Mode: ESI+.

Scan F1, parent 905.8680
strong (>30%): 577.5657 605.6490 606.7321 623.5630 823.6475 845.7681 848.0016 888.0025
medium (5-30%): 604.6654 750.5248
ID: Ion formula probably C57H113N2O5+. Another ion of the same compound would help confirm this. Eluted at 29.5 min.

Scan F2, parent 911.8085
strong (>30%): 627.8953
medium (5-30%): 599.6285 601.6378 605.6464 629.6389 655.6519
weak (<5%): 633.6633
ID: The ion is C57H108NaO6+. A better scan would help confirm this. Eluted at 29.1 min.

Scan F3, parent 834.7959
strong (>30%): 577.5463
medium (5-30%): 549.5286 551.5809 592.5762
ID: Ion formula probably C53H104NO5+. A better scan would help confirm this. (p = 0.88). Eluted at 28.9 min.
Peak formulas, by exact mass: m/z 549.5286 C36H69O3+; m/z 551.5809 C37H75O2+

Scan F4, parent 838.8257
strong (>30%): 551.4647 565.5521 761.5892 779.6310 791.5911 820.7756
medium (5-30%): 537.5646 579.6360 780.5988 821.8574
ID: The ion is C53H108NO5+. A better scan would help confirm this. Eluted at 29.5 min.

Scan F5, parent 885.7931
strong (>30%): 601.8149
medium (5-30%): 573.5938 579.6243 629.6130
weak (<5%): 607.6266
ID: The ion is C55H106NaO6+. A better scan would help confirm this. Much of the strong signal is not assigned to this ion. Eluted at 29.2 min.

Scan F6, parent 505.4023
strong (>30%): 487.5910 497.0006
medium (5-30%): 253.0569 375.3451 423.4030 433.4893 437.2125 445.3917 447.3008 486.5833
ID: Ion formula probably C30H53N2O4+. A better scan would help confirm this. Much of the strong signal is not assigned to this ion. Eluted at 29.4 min.

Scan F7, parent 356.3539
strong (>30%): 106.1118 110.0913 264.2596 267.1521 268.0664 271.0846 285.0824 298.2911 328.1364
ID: Ion formula probably C22H46NO2+. Eluted at 29.0 min.

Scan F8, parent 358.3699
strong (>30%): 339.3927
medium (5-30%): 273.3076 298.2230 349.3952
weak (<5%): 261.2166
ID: The ion is C22H48NO2+. A better scan would help confirm this. Much of the strong signal is not assigned to this ion. Eluted at 28.9 min.

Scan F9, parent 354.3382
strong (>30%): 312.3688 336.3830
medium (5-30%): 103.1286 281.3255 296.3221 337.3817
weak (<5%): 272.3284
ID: The ion is C22H44NO2+. A better scan would help confirm this. Much of the strong signal is not assigned to this ion. Eluted at 29.4 min.

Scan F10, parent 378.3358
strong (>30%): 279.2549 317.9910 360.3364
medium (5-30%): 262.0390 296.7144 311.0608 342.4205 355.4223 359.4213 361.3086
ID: Ion formula probably C22H45NNaO2+. Another ion of the same compound would help confirm this. Much of the strong signal is not assigned to this ion. Eluted at 29.3 min.

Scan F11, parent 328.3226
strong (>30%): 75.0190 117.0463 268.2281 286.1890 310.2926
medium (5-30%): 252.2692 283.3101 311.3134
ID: Ion formula probably C20H42NO2+. Much of the strong signal is not assigned to this ion. Eluted at 29.4 min.

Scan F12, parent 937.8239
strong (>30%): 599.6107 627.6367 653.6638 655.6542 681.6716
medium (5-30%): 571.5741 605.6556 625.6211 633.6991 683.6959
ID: The ion is C59H110NaO6+. A better scan would help confirm this. Eluted at 29.1 min.

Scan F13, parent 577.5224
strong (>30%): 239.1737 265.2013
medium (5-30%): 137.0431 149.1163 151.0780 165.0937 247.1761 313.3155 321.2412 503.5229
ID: Ion formula probably C37H69O4+. A better scan would help confirm this. Much of the strong signal is not assigned to this ion. Eluted at 28.9 min.

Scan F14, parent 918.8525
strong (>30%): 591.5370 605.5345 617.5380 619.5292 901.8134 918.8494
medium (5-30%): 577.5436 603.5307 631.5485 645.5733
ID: The ion is C58H112NO6+. Eluted at 28.9 min.

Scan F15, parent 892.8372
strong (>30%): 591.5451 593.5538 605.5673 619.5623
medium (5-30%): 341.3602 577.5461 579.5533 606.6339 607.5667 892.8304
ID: The ion is C56H110NO6+. Eluted at 29.0 min.

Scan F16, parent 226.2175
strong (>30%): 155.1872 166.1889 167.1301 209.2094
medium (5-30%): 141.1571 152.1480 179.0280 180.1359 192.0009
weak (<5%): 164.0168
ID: Ion formula probably C14H28NO+. A better scan would help confirm this. Much of the strong signal is not assigned to this ion. Eluted at 29.4 min.

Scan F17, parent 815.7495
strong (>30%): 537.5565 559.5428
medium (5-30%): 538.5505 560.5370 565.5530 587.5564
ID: Ion formula probably C51H100NaO5+. Another ion of the same compound would help confirm this. Eluted at 29.1 min.

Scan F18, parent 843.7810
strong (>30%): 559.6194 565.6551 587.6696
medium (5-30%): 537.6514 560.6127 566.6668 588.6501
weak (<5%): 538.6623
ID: Ion formula probably C53H104NaO5+. Another ion of the same compound would help confirm this. Eluted at 29.5 min.

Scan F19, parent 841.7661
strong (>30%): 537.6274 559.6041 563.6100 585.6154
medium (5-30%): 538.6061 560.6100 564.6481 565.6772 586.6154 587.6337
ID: Ion formula probably C53H102NaO5+. Another ion of the same compound would help confirm this. Eluted at 29.0 min.

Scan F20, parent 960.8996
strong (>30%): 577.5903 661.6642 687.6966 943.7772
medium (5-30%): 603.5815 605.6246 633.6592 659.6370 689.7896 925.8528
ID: Ion formula probably C61H118NO6+. Eluted at 29.5 min.

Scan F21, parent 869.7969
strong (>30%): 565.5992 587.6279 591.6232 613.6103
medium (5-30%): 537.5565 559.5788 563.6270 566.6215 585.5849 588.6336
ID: Ion formula probably C55H106NaO5+. Another ion of the same compound would help confirm this. Eluted at 29.4 min.

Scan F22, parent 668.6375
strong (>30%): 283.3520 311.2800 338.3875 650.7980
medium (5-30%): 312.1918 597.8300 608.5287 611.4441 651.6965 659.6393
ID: Ion formula probably C45H82NO2+. A better scan would help confirm this. Eluted at 29.1 min.

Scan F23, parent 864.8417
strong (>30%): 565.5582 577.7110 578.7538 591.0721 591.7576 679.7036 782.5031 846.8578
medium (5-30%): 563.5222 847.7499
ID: Ion formula probably C55H110NO5+. Eluted at 29.4 min.

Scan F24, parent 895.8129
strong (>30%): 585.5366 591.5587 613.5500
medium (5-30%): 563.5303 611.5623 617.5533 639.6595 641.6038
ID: Ion formula probably C57H108NaO5+. Another ion of the same compound would help confirm this. Eluted at 29.4 min.

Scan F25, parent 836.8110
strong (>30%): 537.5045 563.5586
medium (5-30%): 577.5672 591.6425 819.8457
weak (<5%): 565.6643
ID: Ion formula probably C53H106NO5+. Eluted at 29.0 min.

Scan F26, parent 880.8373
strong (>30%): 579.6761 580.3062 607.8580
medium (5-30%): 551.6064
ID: Ion formula probably C55H110NO6+. Much of the strong signal is not assigned to this ion. Eluted at 29.2 min.

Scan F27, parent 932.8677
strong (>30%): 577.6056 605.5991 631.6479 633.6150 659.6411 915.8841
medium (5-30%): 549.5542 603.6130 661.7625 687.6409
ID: Ion formula probably C59H114NO6+. Eluted at 29.1 min.

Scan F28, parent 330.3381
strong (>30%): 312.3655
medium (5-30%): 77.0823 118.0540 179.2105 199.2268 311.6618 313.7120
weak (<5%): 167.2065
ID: Ion formula probably C20H44NO2+. Much of the strong signal is not assigned to this ion. Eluted at 29.4 min.

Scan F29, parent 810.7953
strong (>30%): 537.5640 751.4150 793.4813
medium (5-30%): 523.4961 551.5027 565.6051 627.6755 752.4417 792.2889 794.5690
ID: Ion formula probably C51H104NO5+. Eluted at 29.0 min.

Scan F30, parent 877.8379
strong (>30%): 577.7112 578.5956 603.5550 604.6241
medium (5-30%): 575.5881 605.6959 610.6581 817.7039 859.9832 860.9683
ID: Ion formula probably C55H109N2O5+. A better scan would help confirm this. Eluted at 29.0 min.

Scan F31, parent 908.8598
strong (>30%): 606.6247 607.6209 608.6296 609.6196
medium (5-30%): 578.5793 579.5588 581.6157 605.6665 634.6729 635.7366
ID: Ion formula probably C57H112NO6+. What was isolated is the M+2 isotope of that ion. Eluted at 29.2 min.

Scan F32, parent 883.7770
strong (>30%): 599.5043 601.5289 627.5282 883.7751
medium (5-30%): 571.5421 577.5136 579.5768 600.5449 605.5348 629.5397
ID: The ion is C55H104NaO6+. Another ion of the same compound would help confirm this. Eluted at 28.9 min.

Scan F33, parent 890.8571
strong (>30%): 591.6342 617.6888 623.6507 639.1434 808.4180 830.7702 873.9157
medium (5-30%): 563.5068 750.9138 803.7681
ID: Ion formula probably C57H112NO5+. A better scan would help confirm this. Eluted at 29.5 min.

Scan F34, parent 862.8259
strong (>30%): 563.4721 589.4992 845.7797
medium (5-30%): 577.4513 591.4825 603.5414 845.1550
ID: Ion formula probably C55H108NO5+. A better scan would help confirm this. Much of the strong signal is not assigned to this ion. Eluted at 28.9 min.

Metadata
Species: Homo sapiens
Instrument: LTQ Orbitrap Velos
Material: cells
Time: 48 h
Treatment: viral protein NSP6 plasmid
Strain: HEK293T
Data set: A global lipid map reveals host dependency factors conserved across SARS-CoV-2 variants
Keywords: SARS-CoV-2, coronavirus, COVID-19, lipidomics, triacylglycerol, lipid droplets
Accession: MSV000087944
